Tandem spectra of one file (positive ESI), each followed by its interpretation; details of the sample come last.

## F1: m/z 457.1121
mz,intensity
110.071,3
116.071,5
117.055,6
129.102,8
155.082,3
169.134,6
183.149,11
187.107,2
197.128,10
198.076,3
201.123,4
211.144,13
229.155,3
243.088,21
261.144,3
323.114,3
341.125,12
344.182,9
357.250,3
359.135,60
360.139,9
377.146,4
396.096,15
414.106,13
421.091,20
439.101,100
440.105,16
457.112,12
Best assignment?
Fragments: 439.101 C17H20N4O8P+, 359.135 C17H19N4O5+, 243.088 C12H11N4O2+. Tentatively flavin mononucleotide, Cc1cc2nc3c(O)nc(=O)nc-3n(CC(O)C(O)C(O)COP(=O)(O)O)c2cc1C or a related isomer (C17H21N4O9P, [M+H]+). Class: Pteridines and derivatives. Estimated probability 0.53. RT 122 s.
Ranked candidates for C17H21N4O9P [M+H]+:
- flavin mononucleotide, Cc1cc2nc3c(O)nc(=O)nc-3n(CC(O)C(O)C(O)COP(=O)(O)O)c2cc1C, p=0.38
- Cc1cc2nc3c(=O)[nH]c(=O)nc-3n(CC(O)C(OP(=O)(O)O)C(O)CO)c2cc1C, p=0.05
- Cc1ccc2c(nc3c(=O)[nH]c(=O)nc-3n2CC(O)C(O)C(O)COP(=O)(O)O)c1C, p=0.05
- not listed, p=0.52

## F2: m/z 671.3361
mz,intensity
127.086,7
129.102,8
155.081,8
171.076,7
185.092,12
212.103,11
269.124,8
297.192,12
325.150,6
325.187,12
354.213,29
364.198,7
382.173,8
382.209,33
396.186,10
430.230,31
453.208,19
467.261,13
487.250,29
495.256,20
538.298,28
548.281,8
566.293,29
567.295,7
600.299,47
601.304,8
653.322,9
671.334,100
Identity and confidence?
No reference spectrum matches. Formula: undetermined. Small ions: 171.076 C7H11N2O3+. RT 91 s.

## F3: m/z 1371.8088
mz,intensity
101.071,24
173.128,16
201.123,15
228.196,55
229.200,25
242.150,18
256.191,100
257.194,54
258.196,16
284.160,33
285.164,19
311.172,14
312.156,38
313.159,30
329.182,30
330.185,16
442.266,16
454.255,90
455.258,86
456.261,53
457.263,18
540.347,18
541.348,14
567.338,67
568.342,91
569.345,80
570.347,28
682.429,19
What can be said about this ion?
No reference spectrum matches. Formula: undetermined. Small ions: 173.128 C8H17N2O2+, 101.071 C4H9N2O+. RT 455 s.

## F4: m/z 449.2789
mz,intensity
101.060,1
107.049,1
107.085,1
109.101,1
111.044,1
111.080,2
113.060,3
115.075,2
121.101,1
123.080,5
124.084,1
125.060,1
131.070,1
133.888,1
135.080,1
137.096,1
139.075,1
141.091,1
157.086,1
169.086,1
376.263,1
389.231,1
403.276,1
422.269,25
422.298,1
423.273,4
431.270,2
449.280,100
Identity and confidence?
Ion formula probably C28H37N2O3+. Estimated probability 0.71. RT 414 s.

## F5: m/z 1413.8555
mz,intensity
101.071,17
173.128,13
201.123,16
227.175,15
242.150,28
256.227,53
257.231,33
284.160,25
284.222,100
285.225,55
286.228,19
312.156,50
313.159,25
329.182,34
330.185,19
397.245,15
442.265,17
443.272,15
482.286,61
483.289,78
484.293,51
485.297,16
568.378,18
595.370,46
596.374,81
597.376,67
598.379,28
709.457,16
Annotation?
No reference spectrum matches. Formula: undetermined. Small ions: 173.128 C8H17N2O2+, 101.071 C4H9N2O+. RT 474 s.

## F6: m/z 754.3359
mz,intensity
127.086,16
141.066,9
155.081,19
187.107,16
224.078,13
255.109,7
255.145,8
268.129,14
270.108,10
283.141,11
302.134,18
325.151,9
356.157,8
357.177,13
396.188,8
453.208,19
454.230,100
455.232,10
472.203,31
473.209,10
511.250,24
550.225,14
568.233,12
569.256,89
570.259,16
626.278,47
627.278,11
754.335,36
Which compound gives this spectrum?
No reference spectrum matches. Ranked ion formulas (unconfirmed): C30H52N5O17+, score 0.22. Small ions: 155.081 C7H11N2O2+, 141.066 C6H9N2O2+, 127.086 C6H11N2O+. RT 41 s.

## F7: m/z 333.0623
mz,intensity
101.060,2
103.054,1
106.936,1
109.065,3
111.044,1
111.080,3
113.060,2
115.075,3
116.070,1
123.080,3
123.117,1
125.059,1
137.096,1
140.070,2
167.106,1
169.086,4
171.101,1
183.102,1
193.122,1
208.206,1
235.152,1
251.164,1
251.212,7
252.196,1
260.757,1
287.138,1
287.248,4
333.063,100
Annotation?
The ion is C12H14N4NaO4S+. Class: Benzene and substituted derivatives. Another ion of the same compound would help confirm this. Estimated probability 0.98. RT 229 s.

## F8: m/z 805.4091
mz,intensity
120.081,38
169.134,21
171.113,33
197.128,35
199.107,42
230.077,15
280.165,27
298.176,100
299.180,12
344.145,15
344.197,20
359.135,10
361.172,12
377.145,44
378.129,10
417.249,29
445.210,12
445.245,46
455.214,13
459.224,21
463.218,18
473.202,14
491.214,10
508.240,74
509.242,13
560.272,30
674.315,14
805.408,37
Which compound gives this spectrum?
Ion formula probably C37H57N8O12+. Estimated probability 0.64. RT 195 s.

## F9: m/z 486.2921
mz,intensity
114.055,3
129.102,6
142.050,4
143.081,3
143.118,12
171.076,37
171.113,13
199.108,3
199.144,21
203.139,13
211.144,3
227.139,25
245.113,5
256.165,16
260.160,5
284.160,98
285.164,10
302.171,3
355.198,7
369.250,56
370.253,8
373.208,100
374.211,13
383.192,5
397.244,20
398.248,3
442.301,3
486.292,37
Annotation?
Likely formula C22H39N5O7 ([M+H]+, ion C22H40N5O7+). Estimated probability 0.88. RT 143 s.

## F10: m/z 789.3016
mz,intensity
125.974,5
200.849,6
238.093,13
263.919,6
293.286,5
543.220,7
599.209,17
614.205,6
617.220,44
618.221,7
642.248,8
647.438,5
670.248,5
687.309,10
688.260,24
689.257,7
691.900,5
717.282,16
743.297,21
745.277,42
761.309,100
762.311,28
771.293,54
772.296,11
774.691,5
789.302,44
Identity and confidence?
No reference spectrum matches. Formula: undetermined. Mass differences fit H2O to 771.293, CH2O2 to 743.297. RT 68 s.

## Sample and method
Source: Pseudomonas sp. GM16
MS platform: Q Exactive
Study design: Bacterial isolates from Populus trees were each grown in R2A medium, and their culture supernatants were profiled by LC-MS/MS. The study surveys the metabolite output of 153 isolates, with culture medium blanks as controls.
Extract: methanol-water (1:1)
Material: culture supernatant
Strain: Pseudomonas sp. GM16
Medium: R2A
Method: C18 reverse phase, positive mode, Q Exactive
Data set: Populus trees 153 microbial isolates
